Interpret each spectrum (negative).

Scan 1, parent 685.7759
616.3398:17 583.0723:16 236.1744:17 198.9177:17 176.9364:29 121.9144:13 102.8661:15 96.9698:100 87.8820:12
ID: Likely inorganic or metal-containing ion.

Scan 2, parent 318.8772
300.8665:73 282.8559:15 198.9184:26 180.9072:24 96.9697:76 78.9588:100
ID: Likely inorganic or metal-containing ion.

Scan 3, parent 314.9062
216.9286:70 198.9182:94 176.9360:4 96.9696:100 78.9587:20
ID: Likely inorganic or metal-containing ion.

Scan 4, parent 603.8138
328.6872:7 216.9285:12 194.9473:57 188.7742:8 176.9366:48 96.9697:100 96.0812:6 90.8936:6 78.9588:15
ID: Likely inorganic or metal-containing ion.

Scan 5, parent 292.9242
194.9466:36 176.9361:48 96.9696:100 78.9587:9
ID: Likely inorganic or metal-containing ion.

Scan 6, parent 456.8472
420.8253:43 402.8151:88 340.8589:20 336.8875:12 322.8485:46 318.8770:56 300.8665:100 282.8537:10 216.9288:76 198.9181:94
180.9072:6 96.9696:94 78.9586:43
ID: Likely inorganic or metal-containing ion.

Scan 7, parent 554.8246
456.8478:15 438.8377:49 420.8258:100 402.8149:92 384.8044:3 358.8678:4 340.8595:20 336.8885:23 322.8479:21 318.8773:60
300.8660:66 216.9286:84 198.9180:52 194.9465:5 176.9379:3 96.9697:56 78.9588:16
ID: Likely inorganic or metal-containing ion.

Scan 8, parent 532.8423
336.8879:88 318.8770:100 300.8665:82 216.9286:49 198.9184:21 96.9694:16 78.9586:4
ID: Likely inorganic or metal-containing ion.

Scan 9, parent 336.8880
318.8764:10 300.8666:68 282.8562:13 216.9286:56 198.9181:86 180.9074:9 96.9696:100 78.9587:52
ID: Likely inorganic or metal-containing ion.

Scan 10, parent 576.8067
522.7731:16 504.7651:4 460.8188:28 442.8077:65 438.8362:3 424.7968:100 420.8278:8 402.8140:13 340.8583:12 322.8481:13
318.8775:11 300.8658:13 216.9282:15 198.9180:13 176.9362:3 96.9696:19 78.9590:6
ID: Likely inorganic or metal-containing ion.

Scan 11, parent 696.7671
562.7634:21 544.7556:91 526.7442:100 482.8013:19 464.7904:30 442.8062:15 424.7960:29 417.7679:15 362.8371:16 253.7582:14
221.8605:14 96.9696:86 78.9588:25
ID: Likely inorganic or metal-containing ion.

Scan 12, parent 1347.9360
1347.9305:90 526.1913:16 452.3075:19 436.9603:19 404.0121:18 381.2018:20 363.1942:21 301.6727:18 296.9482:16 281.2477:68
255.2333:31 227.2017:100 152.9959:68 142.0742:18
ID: Assigned ions: 227.2017 C14H27O2-, 152.9959 C3H6O5P-. Tentatively the lipid CL 64:2 (C73H138O17P2, [M-H]-).

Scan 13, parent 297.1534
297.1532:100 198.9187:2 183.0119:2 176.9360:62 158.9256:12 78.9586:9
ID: Likely inorganic or metal-containing ion.

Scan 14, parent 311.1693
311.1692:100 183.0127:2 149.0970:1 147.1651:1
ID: Tentative composition C17H27O3S-.

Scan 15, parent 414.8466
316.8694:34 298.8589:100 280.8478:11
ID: Likely inorganic or metal-containing ion.

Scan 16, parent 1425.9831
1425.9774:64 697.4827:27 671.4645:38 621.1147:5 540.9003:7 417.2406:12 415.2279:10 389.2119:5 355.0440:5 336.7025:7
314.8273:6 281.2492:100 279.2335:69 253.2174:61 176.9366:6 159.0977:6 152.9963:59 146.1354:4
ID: Fragment formulas: 281.2492 C18H33O2-, 279.2335 C18H31O2-, 253.2174 C16H29O2-, 152.9963 C3H6O5P-. Tentative composition C79H143O17P2-. Class: Glycerophospholipids.

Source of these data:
Organism or sample type: Homo sapiens
Mass spectrometer: Thermo Q Exactive Orbitrap
Preparation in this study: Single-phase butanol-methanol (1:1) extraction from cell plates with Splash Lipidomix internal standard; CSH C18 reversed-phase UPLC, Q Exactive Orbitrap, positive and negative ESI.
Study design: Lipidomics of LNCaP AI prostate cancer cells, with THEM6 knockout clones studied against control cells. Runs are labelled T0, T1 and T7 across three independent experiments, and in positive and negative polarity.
Extract: butanol-methanol (1:1)
Method: negative polarity, reversed-phase C18
Material: LNCaP AI cells
Strain: LNCaP AI
Title: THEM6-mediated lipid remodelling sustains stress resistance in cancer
